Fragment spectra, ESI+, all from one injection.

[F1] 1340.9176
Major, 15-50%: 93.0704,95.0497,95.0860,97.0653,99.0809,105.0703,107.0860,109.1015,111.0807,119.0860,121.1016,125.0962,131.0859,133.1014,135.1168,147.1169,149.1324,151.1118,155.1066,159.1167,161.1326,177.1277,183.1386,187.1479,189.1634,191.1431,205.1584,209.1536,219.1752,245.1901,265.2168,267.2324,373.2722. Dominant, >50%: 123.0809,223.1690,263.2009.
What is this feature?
C73H130NO20+; most likely C73H126O20 as [M+NH4]+. No structure assigned. Retention time: 836 s.
Fragment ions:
- 93.0704: C7H9+
- 95.0497: C6H7O+
- 95.0860: C7H11+
- 97.0653: C6H9O+
- 99.0809: C6H11O+
- 105.0703: C8H9+
- 107.0860: C8H11+
- 109.1015: C8H13+
- 111.0807: C7H11O+
- 119.0860: C9H11+
- 121.1016: C9H13+
- 123.0809: C8H11O+
- 125.0962: C8H13O+
- 131.0859: C10H11+
- 133.1014: C10H13+
- 135.1168: C10H15+
- 147.1169: C11H15+
- 149.1324: C11H17+
- 151.1118: C10H15O+
- 155.1066: C9H15O2+
- 159.1167: C12H15+
- 161.1326: C12H17+
- 177.1277: C12H17O+
- 183.1386: C11H19O2+
- 187.1479: C14H19+
- 191.1431: C13H19O+
- 209.1536: C13H21O2+
- 219.1752: C15H23O+
- 245.1901: C17H25O+
- 263.2009: C17H27O2+
- 265.2168: C17H29O2+
- 267.2324: C17H31O2+

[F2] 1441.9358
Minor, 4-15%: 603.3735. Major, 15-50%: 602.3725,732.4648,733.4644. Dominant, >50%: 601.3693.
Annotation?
Ion formula C70H126N14NaO16+; adduct and structure open. This ion alone may not settle the call. Much of the strong signal is not assigned to this ion. Retention time: 837 s.

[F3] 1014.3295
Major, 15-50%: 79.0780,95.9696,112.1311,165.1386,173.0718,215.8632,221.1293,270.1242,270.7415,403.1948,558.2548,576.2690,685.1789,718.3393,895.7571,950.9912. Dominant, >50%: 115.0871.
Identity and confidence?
Small ions: 165.1386 C10H17N2+, 115.0871 C5H11N2O+. Formula: undetermined. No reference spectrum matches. Retention time: 839 s.

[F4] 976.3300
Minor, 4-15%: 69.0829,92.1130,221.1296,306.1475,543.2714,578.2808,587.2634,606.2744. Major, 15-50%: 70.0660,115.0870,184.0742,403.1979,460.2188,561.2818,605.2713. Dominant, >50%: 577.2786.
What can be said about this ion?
Small ions: 115.0870 C5H11N2O+, 70.0660 C4H8N+. Possible markers: 70.0660 (proline immonium). Formula: undetermined. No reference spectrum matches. Retention time: 841 s.

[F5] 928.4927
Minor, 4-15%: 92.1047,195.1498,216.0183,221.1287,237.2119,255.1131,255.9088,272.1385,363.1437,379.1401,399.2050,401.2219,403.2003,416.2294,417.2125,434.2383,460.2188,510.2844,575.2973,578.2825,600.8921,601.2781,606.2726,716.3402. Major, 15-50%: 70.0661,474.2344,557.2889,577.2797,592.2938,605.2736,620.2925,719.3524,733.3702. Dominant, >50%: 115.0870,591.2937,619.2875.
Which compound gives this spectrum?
Small ions: 115.0870 C5H11N2O+, 70.0661 C4H8N+. Possible markers: 70.0661 (proline immonium). Formula: undetermined. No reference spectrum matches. Retention time: 853 s.

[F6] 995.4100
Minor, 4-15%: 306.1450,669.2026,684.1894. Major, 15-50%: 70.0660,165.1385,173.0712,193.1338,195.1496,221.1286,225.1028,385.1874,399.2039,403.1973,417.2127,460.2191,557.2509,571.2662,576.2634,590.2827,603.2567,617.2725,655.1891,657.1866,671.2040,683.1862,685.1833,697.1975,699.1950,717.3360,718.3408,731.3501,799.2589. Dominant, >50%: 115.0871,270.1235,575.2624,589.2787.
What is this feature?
Small ions: 165.1385 C10H17N2+, 115.0871 C5H11N2O+, 70.0660 C4H8N+. Possible markers: 70.0660 (proline immonium). Formula: undetermined. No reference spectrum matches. Retention time: 857 s.

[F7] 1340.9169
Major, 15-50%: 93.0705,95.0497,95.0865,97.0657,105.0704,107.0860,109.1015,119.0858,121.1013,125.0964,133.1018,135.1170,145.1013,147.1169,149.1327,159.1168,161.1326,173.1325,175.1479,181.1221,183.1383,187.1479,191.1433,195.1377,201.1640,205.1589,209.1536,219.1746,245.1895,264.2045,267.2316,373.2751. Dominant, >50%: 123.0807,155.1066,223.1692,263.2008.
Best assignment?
C73H130NO20+; most likely C73H126O20 as [M+NH4]+. No structure assigned. Retention time: 857 s.
Fragment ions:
- 93.0705: C7H9+
- 95.0497: C6H7O+
- 95.0865: C7H11+
- 97.0657: C6H9O+
- 105.0704: C8H9+
- 107.0860: C8H11+
- 109.1015: C8H13+
- 119.0858: C9H11+
- 121.1013: C9H13+
- 123.0807: C8H11O+
- 125.0964: C8H13O+
- 133.1018: C10H13+
- 135.1170: C10H15+
- 145.1013: C11H13+
- 147.1169: C11H15+
- 149.1327: C11H17+
- 155.1066: C9H15O2+
- 159.1168: C12H15+
- 161.1326: C12H17+
- 173.1325: C13H17+
- 175.1479: C13H19+
- 181.1221: C11H17O2+
- 183.1383: C11H19O2+
- 187.1479: C14H19+
- 191.1433: C13H19O+
- 195.1377: C12H19O2+
- 201.1640: C15H21+
- 205.1589: C14H21O+
- 209.1536: C13H21O2+
- 219.1746: C15H23O+
- 223.1692: C14H23O2+
- 263.2008: C17H27O2+
- 373.2751: C24H37O3+

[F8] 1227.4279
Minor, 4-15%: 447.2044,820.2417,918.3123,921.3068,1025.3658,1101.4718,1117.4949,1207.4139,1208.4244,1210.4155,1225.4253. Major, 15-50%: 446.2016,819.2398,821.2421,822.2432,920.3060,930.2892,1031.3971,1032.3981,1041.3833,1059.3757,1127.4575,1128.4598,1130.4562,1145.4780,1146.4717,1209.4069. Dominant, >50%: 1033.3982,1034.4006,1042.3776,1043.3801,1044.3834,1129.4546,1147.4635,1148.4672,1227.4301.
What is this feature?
Mass differences fit HPO3 to 1147.4635, H3PO4 to 1129.4546. Formula: undetermined. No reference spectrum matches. Retention time: 888 s.

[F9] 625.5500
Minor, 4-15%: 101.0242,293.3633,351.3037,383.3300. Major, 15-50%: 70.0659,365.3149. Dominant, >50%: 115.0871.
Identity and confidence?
C37H73N2O5+; most likely C37H72N2O5 as [M+H]+. No structure assigned. Likely class: Carboxylic acids and derivatives. Retention time: 889 s.
Fragment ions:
- 70.0659: C4H8N+
- 101.0242: C4H5O3+
- 115.0871: C5H11N2O+
- 383.3300: C22H43N2O3+
Candidates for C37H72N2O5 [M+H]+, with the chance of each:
- Ornithine-containing lipid, CC(C)CCCCCCCCCCCC(=O)OC(CCCCCCCCCCCC(C)C)CC(=O)NC(CCCN)C(=O)O 0.19
- CCCCCCCCCCCCCCC(CC(=O)NC(CCCN)C(=O)O)OC(=O)CCCCCCCCCCCC(C)C (in silico) 0.05
- other 0.76

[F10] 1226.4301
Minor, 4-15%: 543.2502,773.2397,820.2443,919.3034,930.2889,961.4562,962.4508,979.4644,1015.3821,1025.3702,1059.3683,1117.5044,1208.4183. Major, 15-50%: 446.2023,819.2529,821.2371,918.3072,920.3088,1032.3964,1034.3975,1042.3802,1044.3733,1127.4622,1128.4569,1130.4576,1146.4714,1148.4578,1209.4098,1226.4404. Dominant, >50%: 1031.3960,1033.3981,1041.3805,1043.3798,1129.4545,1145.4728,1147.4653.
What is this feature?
Mass differences fit NH3 to 1209.4098, H3PO4 to 1128.4569. Formula: undetermined. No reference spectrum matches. Retention time: 893 s.

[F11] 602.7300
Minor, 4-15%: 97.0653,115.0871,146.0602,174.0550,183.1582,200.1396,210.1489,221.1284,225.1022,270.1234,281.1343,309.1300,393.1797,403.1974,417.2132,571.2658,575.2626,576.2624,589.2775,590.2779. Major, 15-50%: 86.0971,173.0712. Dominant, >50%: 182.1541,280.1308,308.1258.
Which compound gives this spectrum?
Small ions: 115.0871 C5H11N2O+, 97.0653 C6H9O+, 86.0971 C5H12N+. Possible markers: 86.0971 (leucine or isoleucine immonium). Formula: undetermined. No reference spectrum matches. Retention time: 901 s.

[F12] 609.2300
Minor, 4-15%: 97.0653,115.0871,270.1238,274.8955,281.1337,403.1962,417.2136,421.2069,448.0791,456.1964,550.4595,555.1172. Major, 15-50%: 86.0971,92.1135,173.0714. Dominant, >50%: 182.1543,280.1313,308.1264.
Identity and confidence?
Small ions: 115.0871 C5H11N2O+, 97.0653 C6H9O+, 86.0971 C5H12N+. Possible markers: 86.0971 (leucine or isoleucine immonium). Formula: undetermined. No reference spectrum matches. Retention time: 902 s.

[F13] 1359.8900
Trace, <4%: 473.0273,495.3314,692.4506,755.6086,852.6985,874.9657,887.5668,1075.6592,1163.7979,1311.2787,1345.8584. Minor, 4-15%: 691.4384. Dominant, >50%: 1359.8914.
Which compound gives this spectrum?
Best ion formula, uncertain: C74H128NaO20+. A better scan would help confirm this. Retention time: 914 s.

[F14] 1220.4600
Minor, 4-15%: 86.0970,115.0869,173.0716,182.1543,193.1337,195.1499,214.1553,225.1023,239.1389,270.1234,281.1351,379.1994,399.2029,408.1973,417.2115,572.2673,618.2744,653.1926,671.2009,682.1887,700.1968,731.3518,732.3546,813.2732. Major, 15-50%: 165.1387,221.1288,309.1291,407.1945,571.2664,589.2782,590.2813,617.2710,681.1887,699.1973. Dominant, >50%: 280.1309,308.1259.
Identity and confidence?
Small ions: 165.1387 C10H17N2+, 115.0869 C5H11N2O+, 86.0970 C5H12N+. Formula: undetermined. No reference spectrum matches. Retention time: 924 s.

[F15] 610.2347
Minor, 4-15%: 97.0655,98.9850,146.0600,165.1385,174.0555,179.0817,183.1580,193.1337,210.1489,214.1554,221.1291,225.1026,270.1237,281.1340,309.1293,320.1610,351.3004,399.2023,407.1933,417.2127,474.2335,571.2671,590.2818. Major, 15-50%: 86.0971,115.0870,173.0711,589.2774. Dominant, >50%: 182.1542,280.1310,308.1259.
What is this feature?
Small ions: 115.0870 C5H11N2O+, 97.0655 C6H9O+, 86.0971 C5H12N+. Possible markers: 86.0971 (leucine or isoleucine immonium). Formula: undetermined. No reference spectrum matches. Retention time: 926 s.

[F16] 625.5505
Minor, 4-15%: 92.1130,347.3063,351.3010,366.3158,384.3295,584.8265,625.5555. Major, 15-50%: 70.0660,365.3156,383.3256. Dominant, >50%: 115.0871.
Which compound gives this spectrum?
Best ion formula, uncertain: C37H73N2O5+. The call may need more than this one scan. Retention time: 927 s.
Fragment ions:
- 70.0660: C4H8N+
- 115.0871: C5H11N2O+
- 351.3010: C21H39N2O2+
- 625.5555: C37H73N2O5+ precursor

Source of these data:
Species: Theonella swinhoei
Mass spectrometer: Q Exactive
Study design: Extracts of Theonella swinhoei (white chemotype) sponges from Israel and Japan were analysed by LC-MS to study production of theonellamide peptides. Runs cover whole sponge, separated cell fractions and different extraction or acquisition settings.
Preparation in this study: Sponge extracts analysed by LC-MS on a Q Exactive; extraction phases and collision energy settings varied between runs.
Data set: Theonella swinhoei (white chemotype)
